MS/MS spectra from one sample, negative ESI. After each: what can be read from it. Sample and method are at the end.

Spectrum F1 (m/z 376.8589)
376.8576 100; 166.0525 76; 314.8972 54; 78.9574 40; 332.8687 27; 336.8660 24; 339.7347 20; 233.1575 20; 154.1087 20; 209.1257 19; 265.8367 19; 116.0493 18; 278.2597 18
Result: Likely inorganic or metal-containing ion. Estimated probability 0.80. RT 18.9 min. Collision energy 35.

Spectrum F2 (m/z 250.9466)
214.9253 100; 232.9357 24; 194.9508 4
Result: Likely inorganic or metal-containing ion. Estimated probability 0.80. RT 18.3 min. Collision energy 35.

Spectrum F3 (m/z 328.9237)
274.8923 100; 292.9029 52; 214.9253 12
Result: Likely inorganic or metal-containing ion. Estimated probability 0.80. RT 18.6 min. Collision energy 35.

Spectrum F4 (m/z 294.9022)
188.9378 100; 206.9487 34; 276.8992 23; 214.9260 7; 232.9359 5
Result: Likely inorganic or metal-containing ion. Estimated probability 0.80. RT 18.9 min. Collision energy 35.

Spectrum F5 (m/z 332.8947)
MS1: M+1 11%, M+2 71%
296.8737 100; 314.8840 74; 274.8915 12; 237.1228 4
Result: Likely inorganic or metal-containing ion. Estimated probability 0.80. RT 19.0 min. Collision energy 35.

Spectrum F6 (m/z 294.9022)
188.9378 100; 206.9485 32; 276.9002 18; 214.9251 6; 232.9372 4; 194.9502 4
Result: Likely inorganic or metal-containing ion. Estimated probability 0.80. RT 18.5 min. Collision energy 35.

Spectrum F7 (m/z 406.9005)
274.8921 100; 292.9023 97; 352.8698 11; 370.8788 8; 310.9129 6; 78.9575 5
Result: Likely inorganic or metal-containing ion. Estimated probability 0.80. RT 18.9 min. Collision energy 35.

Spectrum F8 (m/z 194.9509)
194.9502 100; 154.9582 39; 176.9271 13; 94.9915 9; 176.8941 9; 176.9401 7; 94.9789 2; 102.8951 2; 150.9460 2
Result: Likely inorganic or metal-containing ion. Estimated probability 0.80. RT 18.9 min. Collision energy 35.

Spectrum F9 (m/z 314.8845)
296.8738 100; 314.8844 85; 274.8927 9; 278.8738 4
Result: Likely inorganic or metal-containing ion. A better scan would help confirm this. Estimated probability 0.78. RT 18.9 min. Collision energy 35.

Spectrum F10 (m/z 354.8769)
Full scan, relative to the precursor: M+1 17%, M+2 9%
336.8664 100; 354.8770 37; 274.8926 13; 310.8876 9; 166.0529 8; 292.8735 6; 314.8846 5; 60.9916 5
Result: Likely inorganic or metal-containing ion. Estimated probability 0.80. RT 18.3 min. Collision energy 35.

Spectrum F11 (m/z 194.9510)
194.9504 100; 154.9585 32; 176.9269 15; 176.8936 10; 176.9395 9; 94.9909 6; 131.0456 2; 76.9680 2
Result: Likely inorganic or metal-containing ion. Estimated probability 0.80. RT 18.5 min. Collision energy 35.

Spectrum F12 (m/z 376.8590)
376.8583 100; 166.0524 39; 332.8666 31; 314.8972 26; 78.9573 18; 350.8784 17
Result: Likely inorganic or metal-containing ion. Estimated probability 0.80. RT 18.5 min. Collision energy 35.

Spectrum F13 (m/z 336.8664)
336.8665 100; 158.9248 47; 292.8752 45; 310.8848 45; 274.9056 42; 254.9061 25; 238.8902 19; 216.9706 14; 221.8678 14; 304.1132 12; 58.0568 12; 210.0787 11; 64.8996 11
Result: Likely inorganic or metal-containing ion. Estimated probability 0.80. RT 18.5 min. Collision energy 35.

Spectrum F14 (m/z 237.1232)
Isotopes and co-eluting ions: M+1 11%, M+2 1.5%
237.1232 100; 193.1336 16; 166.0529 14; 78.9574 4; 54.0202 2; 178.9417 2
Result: Best ion formula, uncertain: C12H17N2O3-. RT 18.8 min. Collision energy 35.

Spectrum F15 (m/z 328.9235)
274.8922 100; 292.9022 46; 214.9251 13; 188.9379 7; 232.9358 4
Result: Likely inorganic or metal-containing ion. Estimated probability 0.80. RT 18.2 min. Collision energy 35.

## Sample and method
Organism or sample type: Mus musculus
Instrument: Thermo Q Exactive Orbitrap
Study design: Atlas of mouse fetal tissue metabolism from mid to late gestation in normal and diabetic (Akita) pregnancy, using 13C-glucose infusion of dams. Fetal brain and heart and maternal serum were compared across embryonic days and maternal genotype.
Material: maternal serum
Treatment: 13C-glucose infusion of dam for 3 hours
Genotype: Akita diabetic dam
Time: embryonic day 18
Health: diabetic pregnancy (hyperglycemic)
Project: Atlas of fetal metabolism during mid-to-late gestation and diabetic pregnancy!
